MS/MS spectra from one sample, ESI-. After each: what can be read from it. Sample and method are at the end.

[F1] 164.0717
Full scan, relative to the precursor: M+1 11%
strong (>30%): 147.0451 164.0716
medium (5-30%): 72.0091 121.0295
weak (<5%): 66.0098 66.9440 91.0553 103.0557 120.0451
Tentatively Phenylalanine, NC(Cc1ccccc1)C(=O)O (C9H11NO2, [M-H]-). Confidence 0.66. RT = 5.0 min CE 40.
Chance of each structure for C9H11NO2 [M-H]-: Phenylalanine, NC(Cc1ccccc1)C(=O)O (0.66); not listed (0.34)
Assigned peaks: 164.0716 C9H10NO2- precursor; 147.0451 C9H7O2-; 121.0295 C7H5O2-; 72.0091 C2H2NO2-

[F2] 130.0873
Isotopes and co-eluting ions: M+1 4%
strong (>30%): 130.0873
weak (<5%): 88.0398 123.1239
Composition C6H12NO2-; not identified further. A better scan would help confirm this. RT = 4.3 min CE 40.

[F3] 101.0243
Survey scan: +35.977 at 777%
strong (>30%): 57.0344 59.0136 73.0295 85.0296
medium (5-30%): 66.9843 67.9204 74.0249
Composition C4H5O3-; not identified further. Confidence 1.00. RT = 4.9 min CE 40.
Assigned peaks: 73.0295 C3H5O2-; 59.0136 C2H3O2-; 57.0344 C3H5O-

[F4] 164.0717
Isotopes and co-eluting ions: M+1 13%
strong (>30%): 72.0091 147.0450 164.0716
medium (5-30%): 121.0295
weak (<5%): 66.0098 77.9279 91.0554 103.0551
Tentatively Phenylalanine, NC(Cc1ccccc1)C(=O)O (C9H11NO2, [M-H]-). Confidence 0.66. RT = 4.8 min CE 40.
Chance of each structure for C9H11NO2 [M-H]-: Phenylalanine, NC(Cc1ccccc1)C(=O)O (0.66); not listed (0.34)
Assigned peaks: 164.0716 C9H10NO2- precursor; 147.0450 C9H7O2-; 121.0295 C7H5O2-; 72.0091 C2H2NO2-

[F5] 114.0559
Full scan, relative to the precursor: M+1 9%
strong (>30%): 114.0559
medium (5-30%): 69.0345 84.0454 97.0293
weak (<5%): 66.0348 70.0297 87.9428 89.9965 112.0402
Tentatively Allylglycine, C=CCC(N)C(=O)O (C5H9NO2, [M-H]-). Class: Carboxylic acids and derivatives. Confidence 0.55. RT = 5.0 min CE 40.
Chance of each structure for C5H9NO2 [M-H]-: Allylglycine, C=CCC(N)C(=O)O (0.55); N-(4-hydroxybut-2-enyl)formamide, O=CNCC=CCO (0.03); Proline, O=C(O)C1CCCN1 (0.03); not listed (0.39)
Assigned peaks: 114.0559 C5H8NO2- precursor; 97.0293 C5H5O2-; 84.0454 C4H6NO-; 70.0297 C3H4NO-; 69.0345 C4H5O-; 66.0348 C4H4N-

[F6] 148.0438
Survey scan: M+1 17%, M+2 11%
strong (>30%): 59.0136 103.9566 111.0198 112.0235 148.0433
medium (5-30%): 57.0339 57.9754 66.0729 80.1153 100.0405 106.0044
Losses from the precursor: 2 H2O to 112.0235, CH4S to 100.0405. By mass alone: 100.0405 C4H6NO2-, 59.0136 C2H3O2-. RT = 5.0 min CE 40.

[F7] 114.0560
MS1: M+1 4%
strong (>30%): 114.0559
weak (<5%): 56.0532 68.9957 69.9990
Best ion formula, uncertain: C5H8NO2-. RT = 4.4 min CE 40.

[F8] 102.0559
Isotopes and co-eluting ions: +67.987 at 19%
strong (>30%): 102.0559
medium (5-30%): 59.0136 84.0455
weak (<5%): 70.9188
Ion C4H8NO2-, likely [M-H]- of C4H9NO2; structure open. Confidence 0.88. RT = 5.0 min CE 40.
Assigned peaks: 102.0559 C4H8NO2- precursor; 84.0455 C4H6NO-; 59.0136 C2H3O2-

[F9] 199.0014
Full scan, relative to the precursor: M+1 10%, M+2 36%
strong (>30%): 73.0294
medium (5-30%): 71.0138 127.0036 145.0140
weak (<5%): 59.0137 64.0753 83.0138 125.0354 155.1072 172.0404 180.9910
Formula candidates: C4H8O7P- (score 0.64, explains 55%); C5H8ClO6- (score 0.32, explains 82%). If right, neutral C4H9O7P, [M-H]-. Under C4H8O7P-: peaks explained: 73.0294 C3H5O2-, 71.0138 C3H3O2-. RT = 4.5 min CE 40.

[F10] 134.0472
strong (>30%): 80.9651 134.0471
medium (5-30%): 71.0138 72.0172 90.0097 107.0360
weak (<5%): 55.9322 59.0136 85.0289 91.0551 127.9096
Composition C5H4N5-; not identified further. The spectrum may be mixed. RT = 4.4 min CE 40.

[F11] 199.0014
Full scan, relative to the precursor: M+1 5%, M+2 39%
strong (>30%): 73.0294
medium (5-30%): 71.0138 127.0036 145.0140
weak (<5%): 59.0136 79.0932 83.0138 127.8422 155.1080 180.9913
Formula candidates: C4H8O7P- (score 0.59, explains 53%); C5H8ClO6- (score 0.39, explains 86%). If right, neutral C4H9O7P, [M-H]-. Under C4H8O7P-: fragment formulas: 73.0294 C3H5O2-, 71.0138 C3H3O2-. RT = 4.9 min CE 40.

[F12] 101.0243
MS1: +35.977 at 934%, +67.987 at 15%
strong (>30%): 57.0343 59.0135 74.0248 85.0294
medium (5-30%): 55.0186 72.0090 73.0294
Composition C4H5O3-; not identified further. Confidence 1.00. RT = 4.7 min CE 40.
Assigned peaks: 73.0294 C3H5O2-; 59.0135 C2H3O2-; 57.0343 C3H5O-; 55.0186 C3H3O-

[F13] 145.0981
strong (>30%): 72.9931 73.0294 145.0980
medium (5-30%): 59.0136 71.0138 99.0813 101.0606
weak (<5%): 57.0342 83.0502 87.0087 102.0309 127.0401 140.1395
Composition C6H13N2O2-; not identified further. Confidence 0.98. The spectrum may be mixed. RT = 4.6 min CE 40.
Assigned peaks: 145.0980 C6H13N2O2- precursor; 101.0606 C5H9O2-; 83.0502 C5H7O-; 73.0294 C3H5O2-; 71.0138 C3H3O2-; 59.0136 C2H3O2-; 57.0342 C3H5O-

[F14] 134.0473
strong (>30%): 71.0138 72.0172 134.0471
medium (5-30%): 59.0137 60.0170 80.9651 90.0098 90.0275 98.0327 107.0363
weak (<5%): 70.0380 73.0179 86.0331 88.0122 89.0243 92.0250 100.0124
Composition C5H4N5-; not identified further. Much of the strong signal is not assigned to this ion. The spectrum may be mixed. RT = 4.6 min CE 40.

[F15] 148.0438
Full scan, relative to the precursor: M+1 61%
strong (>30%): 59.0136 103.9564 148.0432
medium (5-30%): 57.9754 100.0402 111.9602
Losses from the precursor: CH4S to 100.0402. By mass alone: 100.0402 C4H6NO2-, 59.0136 C2H3O2-. RT = 4.8 min CE 40.

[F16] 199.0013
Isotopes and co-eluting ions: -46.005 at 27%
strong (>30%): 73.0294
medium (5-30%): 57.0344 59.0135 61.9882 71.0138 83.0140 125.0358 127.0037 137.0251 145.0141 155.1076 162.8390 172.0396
Formula candidates: C4H8O7P- (score 0.78, explains 45%); C5H8ClO6- (score 0.17, explains 63%). Under C4H8O7P-: main product ions: 83.0140 C4H3O2-, 73.0294 C3H5O2-, 71.0138 C3H3O2-, 59.0135 C2H3O2-, 57.0344 C3H5O-. RT = 4.3 min CE 40.

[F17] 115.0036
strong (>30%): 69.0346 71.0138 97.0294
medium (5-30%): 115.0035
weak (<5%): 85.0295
Composition C4H3O4-; not identified further. Much of the strong signal is not assigned to this ion. The spectrum may be mixed. RT = 4.6 min CE 40.

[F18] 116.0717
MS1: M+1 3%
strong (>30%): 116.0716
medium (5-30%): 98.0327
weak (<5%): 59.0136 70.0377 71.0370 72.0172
Best ion formula, uncertain: C5H10NO2-. RT = 4.7 min CE 40.

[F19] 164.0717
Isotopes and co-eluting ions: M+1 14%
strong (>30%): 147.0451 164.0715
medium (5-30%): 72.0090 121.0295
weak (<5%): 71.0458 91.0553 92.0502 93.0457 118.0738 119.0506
Tentatively Phenylalanine, NC(Cc1ccccc1)C(=O)O (C9H11NO2, [M-H]-). Class: Carboxylic acids and derivatives. Confidence 0.66. RT = 4.6 min CE 40.
Chance of each structure for C9H11NO2 [M-H]-: Phenylalanine, NC(Cc1ccccc1)C(=O)O (0.66); not listed (0.34)
Assigned peaks: 164.0715 C9H10NO2- precursor; 147.0451 C9H7O2-; 121.0295 C7H5O2-; 72.0090 C2H2NO2-

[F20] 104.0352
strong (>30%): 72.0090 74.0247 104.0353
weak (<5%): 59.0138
Tentatively SERINE, NC(CO)C(=O)O or a related isomer (C3H7NO3, [M-H]-). Confidence 0.62. RT = 4.9 min CE 40.
Chance of each structure for C3H7NO3 [M-H]-: SERINE, NC(CO)C(=O)O (0.44); not listed (0.56)
Assigned peaks: 104.0353 C3H6NO3- precursor; 74.0247 C2H4NO2-; 72.0090 C2H2NO2-; 59.0138 C2H3O2-

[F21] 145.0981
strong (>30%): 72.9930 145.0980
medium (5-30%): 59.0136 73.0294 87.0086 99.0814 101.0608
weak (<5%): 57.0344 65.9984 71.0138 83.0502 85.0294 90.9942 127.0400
Composition C6H13N2O2-; not identified further. Confidence 0.98. The spectrum may be mixed. RT = 4.4 min CE 40.
Assigned peaks: 145.0980 C6H13N2O2- precursor; 101.0608 C5H9O2-; 85.0294 C4H5O2-; 83.0502 C5H7O-; 73.0294 C3H5O2-; 71.0138 C3H3O2-; 65.9984 C3NO-; 59.0136 C2H3O2-; 57.0344 C3H5O-

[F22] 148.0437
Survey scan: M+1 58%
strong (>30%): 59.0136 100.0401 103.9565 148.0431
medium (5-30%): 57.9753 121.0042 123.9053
Losses from the precursor: CH4S to 100.0401. By mass alone: 100.0401 C4H6NO2-, 59.0136 C2H3O2-. RT = 4.4 min CE 40.

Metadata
Organism listed for the study: Homo sapiens
Instrument: Thermo Q Exactive Plus Orbitrap
Run details: material: Brain; chromatography: HILIC; Water''s Xbridge amide (100 x 3mm, 3.5 um)
Study: Title: Myeloid cell-derived creatine in the hypoxic niche promotes glioblastoma growth
